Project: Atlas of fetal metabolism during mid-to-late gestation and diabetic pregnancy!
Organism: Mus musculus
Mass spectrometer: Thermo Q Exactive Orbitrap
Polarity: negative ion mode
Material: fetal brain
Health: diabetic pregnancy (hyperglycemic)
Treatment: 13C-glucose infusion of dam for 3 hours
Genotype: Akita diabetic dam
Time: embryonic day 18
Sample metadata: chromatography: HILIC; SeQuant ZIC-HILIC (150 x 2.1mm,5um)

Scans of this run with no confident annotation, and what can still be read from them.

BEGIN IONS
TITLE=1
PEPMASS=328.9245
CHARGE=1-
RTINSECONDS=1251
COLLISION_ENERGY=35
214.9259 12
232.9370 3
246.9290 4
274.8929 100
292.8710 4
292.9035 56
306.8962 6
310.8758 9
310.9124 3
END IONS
Likely inorganic or metal-containing ion.

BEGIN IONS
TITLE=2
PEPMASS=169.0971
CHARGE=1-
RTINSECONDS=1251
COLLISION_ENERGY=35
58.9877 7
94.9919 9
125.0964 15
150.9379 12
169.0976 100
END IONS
Ion formula probably C8H13N2O2-. This scan alone may not settle the call.

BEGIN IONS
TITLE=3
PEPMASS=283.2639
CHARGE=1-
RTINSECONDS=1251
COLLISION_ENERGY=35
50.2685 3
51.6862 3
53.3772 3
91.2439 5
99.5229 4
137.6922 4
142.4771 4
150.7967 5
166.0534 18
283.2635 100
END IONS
Ion formula C18H35O2-; adduct and structure open. This scan alone may not settle the call.
